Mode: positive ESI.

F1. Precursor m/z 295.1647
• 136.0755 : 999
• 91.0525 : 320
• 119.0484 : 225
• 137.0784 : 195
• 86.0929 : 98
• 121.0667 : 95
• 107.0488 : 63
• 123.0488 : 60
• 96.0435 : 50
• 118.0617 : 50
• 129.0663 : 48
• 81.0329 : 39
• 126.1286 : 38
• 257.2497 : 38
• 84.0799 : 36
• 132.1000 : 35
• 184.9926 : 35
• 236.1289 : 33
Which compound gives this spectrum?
Ion C15H23N2O4+, likely [M+H]+ of C15H22N2O4; structure open. Class: Carboxylic acids and derivatives. A better scan would help confirm this. It comes off at 120 s.

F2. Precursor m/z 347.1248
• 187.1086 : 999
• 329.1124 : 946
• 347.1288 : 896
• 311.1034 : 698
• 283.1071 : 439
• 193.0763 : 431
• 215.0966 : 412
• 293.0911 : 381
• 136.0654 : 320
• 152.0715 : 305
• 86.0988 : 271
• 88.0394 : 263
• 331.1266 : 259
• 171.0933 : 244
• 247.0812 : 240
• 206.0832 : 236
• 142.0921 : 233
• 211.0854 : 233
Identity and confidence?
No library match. Formula: undetermined. Precursor loses H2O to 329.1124, 2 H2O to 311.1034, 3 H2O to 293.0911, CH2O2 + H2O to 283.1071. By mass alone: 88.0394 C3H6NO2+. It comes off at 134 s.

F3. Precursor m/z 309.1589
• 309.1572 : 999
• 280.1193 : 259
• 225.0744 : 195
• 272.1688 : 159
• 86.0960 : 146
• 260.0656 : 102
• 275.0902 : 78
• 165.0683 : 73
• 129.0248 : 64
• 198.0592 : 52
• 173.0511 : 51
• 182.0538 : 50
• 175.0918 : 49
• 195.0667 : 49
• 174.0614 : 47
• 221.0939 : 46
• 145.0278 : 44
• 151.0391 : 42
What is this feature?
Ion formula probably C19H21N2O2+. It comes off at 124 s.

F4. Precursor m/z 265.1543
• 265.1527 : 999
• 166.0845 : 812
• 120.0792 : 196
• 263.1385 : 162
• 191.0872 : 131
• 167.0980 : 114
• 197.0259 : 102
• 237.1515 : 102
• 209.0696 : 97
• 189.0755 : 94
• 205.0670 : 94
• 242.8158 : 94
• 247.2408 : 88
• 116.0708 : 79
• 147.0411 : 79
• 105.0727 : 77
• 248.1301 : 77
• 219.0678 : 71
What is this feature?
Ion formula probably C14H21N2O3+. It comes off at 122 s.

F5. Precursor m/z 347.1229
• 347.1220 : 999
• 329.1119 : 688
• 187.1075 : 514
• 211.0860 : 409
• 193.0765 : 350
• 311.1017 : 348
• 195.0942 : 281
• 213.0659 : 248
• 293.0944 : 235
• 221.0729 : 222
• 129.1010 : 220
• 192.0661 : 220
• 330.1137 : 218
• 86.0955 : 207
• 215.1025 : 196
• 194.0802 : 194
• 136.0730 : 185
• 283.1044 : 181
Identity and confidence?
Tentatively Nifedipine, COC(=O)C1=C(C)NC(C)=C(C(=O)OC)C1c1ccccc1[N+](=O)[O-] (C17H18N2O6, [M+H]+). It comes off at 136 s.

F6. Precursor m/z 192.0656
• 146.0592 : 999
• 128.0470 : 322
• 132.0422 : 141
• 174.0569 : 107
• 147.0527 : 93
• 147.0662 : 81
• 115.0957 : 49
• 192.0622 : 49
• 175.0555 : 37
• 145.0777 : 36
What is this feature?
Likely (2-oxo-2,3-dihydro-1H-indol-3-yl)acetic acid, O=C(O)CC1C(O)=Nc2ccccc21 (C10H9NO3, [M+H]+). Class: Indoles and derivatives. A better scan would help confirm this. It comes off at 139 s.
Candidates for C10H9NO3 [M+H]+, with the chance of each: (2-oxo-2,3-dihydro-1H-indol-3-yl)acetic acid, O=C(O)CC1C(O)=Nc2ccccc21 71%; 4-hydroxy-1,2-dihydroquinoline-2-carboxylic acid, O=C(O)C1C=C(O)c2ccccc2N1 3%; other 26%

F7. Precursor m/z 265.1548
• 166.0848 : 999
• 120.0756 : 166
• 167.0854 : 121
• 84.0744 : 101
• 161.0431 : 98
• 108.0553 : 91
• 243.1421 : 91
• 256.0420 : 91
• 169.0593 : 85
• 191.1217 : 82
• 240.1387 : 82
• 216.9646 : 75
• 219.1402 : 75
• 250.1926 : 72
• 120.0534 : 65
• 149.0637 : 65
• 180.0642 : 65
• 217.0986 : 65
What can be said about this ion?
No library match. Formula candidates: C14H21N2O3+, score 0.15. By mass alone: 169.0593 C7H9N2O3+. It comes off at 120 s.

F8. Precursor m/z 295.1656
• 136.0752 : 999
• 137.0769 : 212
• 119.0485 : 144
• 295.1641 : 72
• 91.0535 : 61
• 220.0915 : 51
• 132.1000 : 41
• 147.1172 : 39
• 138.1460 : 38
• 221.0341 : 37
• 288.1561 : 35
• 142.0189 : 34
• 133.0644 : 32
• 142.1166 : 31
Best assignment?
Ion C15H23N2O4+, likely [M+H]+ of C15H22N2O4; structure open. Class: Carboxylic acids and derivatives. A better scan would help confirm this. It comes off at 121 s.

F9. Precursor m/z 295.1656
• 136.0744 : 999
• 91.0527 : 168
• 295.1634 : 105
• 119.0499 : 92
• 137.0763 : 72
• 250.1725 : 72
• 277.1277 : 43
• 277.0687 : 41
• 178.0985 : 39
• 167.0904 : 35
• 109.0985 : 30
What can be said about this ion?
[M+H]+ of C15H22N2O4; a weak lead is H-Tyr-Leu-OH, CC(C)CC(NC(=O)C(N)Cc1ccc(O)cc1)C(=O)O or something close to it. Class: Carboxylic acids and derivatives. A better scan would help confirm this. It comes off at 120 s.

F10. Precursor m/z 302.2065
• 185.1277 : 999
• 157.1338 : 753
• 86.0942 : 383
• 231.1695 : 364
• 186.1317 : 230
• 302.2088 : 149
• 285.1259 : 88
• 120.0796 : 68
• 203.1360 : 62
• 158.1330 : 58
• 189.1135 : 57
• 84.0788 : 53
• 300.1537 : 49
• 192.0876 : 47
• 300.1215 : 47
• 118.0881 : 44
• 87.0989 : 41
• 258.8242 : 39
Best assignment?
Ion C14H28N3O4+, likely [M+H]+ of C14H27N3O4; structure open. A better scan would help confirm this. It comes off at 136 s.
Candidates for C14H27N3O4 [M+H]+, with the chance of each: Ala-Ile-Val, CCC(C)C(NC(=O)C(C)N)C(=O)NC(C(=O)O)C(C)C 28%; Ile-Ala-Val, CCC(C)C(N)C(=O)NC(C)C(=O)NC(C(=O)O)C(C)C 14%; Leu-Ala-Val, CC(C)CC(N)C(=O)NC(C)C(=O)NC(C(=O)O)C(C)C 9%; Ala-Leu-Val, CC(C)CC(NC(=O)C(C)N)C(=O)NC(C(=O)O)C(C)C 7%; other 42%

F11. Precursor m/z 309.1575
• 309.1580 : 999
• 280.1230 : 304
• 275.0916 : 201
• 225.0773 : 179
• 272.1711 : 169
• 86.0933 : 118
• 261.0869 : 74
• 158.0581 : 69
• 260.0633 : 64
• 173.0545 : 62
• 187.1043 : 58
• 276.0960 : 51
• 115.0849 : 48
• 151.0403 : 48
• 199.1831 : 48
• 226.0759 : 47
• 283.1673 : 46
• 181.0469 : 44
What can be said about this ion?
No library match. Formula: undetermined. It comes off at 125 s.

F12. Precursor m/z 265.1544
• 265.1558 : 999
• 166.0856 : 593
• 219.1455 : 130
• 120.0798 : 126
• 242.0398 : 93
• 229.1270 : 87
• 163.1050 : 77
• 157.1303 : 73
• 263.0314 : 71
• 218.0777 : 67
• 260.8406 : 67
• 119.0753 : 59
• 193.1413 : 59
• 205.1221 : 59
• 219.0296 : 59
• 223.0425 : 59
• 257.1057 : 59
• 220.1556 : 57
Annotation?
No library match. Formula candidates: C14H21N2O3+, score 0.21. By mass alone: 120.0798 C8H10N+. Often a marker: 120.0798 (phenylalanine immonium); isomers are possible. It comes off at 121 s.

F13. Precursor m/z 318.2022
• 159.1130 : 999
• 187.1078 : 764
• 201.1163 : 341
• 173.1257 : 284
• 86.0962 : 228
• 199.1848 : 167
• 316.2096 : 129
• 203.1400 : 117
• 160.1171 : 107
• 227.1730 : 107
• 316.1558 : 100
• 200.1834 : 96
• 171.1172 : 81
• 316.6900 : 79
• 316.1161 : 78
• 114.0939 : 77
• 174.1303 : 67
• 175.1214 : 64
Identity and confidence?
Ion C14H28N3O5+, likely [M+H]+ of C14H27N3O5; structure open. A better scan would help confirm this. It comes off at 131 s.
Candidates for C14H27N3O5 [M+H]+, with the chance of each: Ser-Ile-Val, CCC(C)C(NC(=O)C(N)CO)C(=O)NC(C(=O)O)C(C)C 14%; Ser-Leu-Val, CC(C)CC(NC(=O)C(N)CO)C(=O)NC(C(=O)O)C(C)C 9%; Ser-Val-Ile, CCC(C)C(NC(=O)C(NC(=O)C(N)CO)C(C)C)C(=O)O 7%; Leu-Ser-Val, CC(C)CC(N)C(=O)NC(CO)C(=O)NC(C(=O)O)C(C)C 6%; Ile-Ser-Val, CCC(C)C(N)C(=O)NC(CO)C(=O)NC(C(=O)O)C(C)C 3%; other 61%

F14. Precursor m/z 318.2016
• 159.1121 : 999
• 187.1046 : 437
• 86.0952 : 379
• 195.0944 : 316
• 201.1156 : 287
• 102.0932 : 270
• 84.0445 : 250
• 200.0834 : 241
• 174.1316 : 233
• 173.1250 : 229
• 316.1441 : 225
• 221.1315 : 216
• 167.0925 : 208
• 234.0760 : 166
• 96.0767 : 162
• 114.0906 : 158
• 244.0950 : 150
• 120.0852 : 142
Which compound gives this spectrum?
Ion formula probably C14H28N3O5+. It comes off at 132 s.

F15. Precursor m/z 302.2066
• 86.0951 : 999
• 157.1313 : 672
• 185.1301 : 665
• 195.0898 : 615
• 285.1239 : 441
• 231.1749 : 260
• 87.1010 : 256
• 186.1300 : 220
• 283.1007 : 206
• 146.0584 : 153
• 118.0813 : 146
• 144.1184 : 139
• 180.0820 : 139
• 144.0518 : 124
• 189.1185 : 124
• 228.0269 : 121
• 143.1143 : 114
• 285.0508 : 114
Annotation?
The ion is C14H28N3O4+. A better scan would help confirm this. Much of the strong signal is not assigned to this ion. It comes off at 135 s.

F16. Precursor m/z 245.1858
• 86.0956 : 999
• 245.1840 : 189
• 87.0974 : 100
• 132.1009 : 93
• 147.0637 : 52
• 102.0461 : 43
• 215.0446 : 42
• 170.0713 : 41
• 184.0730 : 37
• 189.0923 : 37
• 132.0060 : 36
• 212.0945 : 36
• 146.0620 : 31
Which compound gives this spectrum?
Ion C12H25N2O3+, likely [M+H]+ of C12H24N2O3; structure open. Class: Carboxylic acids and derivatives. A better scan would help confirm this. It comes off at 126 s.
Candidates for C12H24N2O3 [M+H]+, with the chance of each: Leucylleucine, CC(C)CC(N)C(=O)NC(CC(C)C)C(=O)O 25%; H-Leu-Ile-OH, CCC(C)C(NC(=O)C(N)CC(C)C)C(=O)O 11%; Isoleucylisoleucine, CCC(C)C(N)C(=O)NC(C(=O)O)C(C)CC 5%; H-Ile-Leu-OH, CCC(C)C(N)C(=O)NC(CC(C)C)C(=O)O 4%; other 55%

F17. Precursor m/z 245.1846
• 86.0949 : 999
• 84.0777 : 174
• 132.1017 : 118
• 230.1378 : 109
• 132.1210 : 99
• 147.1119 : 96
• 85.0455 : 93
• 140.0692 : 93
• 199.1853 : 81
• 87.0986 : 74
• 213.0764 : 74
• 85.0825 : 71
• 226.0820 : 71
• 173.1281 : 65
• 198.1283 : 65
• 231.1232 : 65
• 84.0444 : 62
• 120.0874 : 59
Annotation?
The ion is C12H25N2O3+. A better scan would help confirm this. It comes off at 130 s.

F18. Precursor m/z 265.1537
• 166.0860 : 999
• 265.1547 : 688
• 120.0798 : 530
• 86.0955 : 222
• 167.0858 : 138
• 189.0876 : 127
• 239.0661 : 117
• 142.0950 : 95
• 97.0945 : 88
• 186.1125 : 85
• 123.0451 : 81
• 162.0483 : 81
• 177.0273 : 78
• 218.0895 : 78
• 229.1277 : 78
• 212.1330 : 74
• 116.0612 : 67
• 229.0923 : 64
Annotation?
Ion formula probably C14H21N2O3+. It comes off at 121 s.
Candidates for C14H20N2O3 [M+H]+, with the chance of each: 2-(5-aminopentanoylamino)-3-phenylpropanoic acid, NCCCCC(=O)NC(Cc1ccccc1)C(=O)O 29%; 2-(butan-2-ylcarbamoylamino)-3-phenylpropanoic acid, CCC(C)NC(=O)NC(Cc1ccccc1)C(=O)O 4%; other 67%

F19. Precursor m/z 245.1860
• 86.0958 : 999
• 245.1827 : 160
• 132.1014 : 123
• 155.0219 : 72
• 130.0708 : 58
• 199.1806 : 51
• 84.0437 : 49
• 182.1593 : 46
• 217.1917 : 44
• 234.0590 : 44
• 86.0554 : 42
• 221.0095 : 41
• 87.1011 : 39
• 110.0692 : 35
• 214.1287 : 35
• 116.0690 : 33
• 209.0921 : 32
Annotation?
Ion C12H25N2O3+, likely [M+H]+ of C12H24N2O3; structure open. Class: Carboxylic acids and derivatives. A better scan would help confirm this. It comes off at 130 s.
Candidates for C12H24N2O3 [M+H]+, with the chance of each: Leucylleucine, CC(C)CC(N)C(=O)NC(CC(C)C)C(=O)O 24%; H-Leu-Ile-OH, CCC(C)C(NC(=O)C(N)CC(C)C)C(=O)O 12%; H-Ile-Leu-OH, CCC(C)C(N)C(=O)NC(CC(C)C)C(=O)O 6%; Isoleucylisoleucine, CCC(C)C(N)C(=O)NC(C(=O)O)C(C)CC 4%; other 54%

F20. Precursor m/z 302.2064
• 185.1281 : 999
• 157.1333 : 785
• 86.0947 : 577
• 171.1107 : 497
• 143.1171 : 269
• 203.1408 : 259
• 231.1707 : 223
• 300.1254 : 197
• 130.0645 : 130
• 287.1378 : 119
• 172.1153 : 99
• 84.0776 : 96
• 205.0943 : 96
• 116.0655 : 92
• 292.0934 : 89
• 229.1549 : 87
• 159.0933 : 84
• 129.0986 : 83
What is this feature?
Ion C14H28N3O4+, likely [M+H]+ of C14H27N3O4; structure open. A better scan would help confirm this. It comes off at 137 s.
Candidates for C14H27N3O4 [M+H]+, with the chance of each: Ala-Ile-Val, CCC(C)C(NC(=O)C(C)N)C(=O)NC(C(=O)O)C(C)C 28%; Ile-Ala-Val, CCC(C)C(N)C(=O)NC(C)C(=O)NC(C(=O)O)C(C)C 14%; Leu-Ala-Val, CC(C)CC(N)C(=O)NC(C)C(=O)NC(C(=O)O)C(C)C 9%; Ala-Leu-Val, CC(C)CC(NC(=O)C(C)N)C(=O)NC(C(=O)O)C(C)C 7%; other 42%

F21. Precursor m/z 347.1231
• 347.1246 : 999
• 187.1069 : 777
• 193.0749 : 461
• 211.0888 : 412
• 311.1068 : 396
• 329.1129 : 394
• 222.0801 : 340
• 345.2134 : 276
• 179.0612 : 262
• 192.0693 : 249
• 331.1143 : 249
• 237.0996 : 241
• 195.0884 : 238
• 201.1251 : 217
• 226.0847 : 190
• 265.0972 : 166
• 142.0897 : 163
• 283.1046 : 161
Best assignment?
Assigned ions: 329.1129 C17H17N2O5+, 193.0749 C13H9N2+. Ion C17H19N2O6+, likely [M+H]+ of C17H18N2O6; structure open. It comes off at 136 s.

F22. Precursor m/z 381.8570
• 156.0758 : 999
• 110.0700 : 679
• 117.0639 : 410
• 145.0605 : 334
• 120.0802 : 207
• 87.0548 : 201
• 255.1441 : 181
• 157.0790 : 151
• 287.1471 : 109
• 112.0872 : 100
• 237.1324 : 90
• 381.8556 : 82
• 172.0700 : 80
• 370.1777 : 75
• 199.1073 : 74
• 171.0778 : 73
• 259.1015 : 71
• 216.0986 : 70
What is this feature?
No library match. Formula: undetermined. By mass alone: 172.0700 C6H10N3O3+, 156.0758 C6H10N3O2+, 120.0802 C8H10N+, 110.0700 C5H8N3+, 87.0548 C3H7N2O+. Often a marker: 120.0802 (phenylalanine immonium), 110.0700 (histidine immonium); isomers are possible. It comes off at 134 s.

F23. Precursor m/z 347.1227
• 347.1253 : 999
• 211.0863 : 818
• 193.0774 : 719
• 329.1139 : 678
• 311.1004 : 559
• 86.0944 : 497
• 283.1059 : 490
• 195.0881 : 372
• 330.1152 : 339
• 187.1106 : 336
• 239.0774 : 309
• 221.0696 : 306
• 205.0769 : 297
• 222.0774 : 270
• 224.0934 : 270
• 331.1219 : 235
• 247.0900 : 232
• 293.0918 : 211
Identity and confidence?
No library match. Formula: undetermined. Precursor loses 2 H2O to 311.1004, CH2O2 + H2O to 283.1059. It comes off at 135 s.

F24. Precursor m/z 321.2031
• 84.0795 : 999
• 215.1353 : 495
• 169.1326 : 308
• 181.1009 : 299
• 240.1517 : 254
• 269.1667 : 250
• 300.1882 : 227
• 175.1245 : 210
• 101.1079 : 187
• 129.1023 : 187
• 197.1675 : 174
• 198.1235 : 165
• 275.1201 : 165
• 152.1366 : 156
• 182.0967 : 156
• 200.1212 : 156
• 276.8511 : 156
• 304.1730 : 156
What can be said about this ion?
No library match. Formula: undetermined. By mass alone: 129.1023 C6H13N2O+, 101.1079 C5H13N2+, 84.0795 C5H10N+. Often a marker: 84.0795 (lysine or pipecolate immonium); isomers are possible. It comes off at 134 s.

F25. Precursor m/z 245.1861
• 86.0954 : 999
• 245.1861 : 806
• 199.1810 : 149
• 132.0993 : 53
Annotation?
Ion C12H25N2O3+, likely [M+H]+ of C12H24N2O3; structure open. Class: Carboxylic acids and derivatives. A better scan would help confirm this. It comes off at 128 s.
Candidates for C12H24N2O3 [M+H]+, with the chance of each: H-Leu-Ile-OH, CCC(C)C(NC(=O)C(N)CC(C)C)C(=O)O 8%; Leucylleucine, CC(C)CC(N)C(=O)NC(CC(C)C)C(=O)O 7%; H-Ile-Leu-OH, CCC(C)C(N)C(=O)NC(CC(C)C)C(=O)O 4%; other 81%

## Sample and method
Source: Homo sapiens
Mass spectrometer: maXis
Study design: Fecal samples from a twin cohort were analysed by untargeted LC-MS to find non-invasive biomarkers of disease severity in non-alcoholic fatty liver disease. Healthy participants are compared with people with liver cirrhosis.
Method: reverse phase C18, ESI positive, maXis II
Material: feces
Extract: methanol-water (1:1)
Clinical group: healthy
Data set: twin study
Tags: fecal, NAFLD, twins
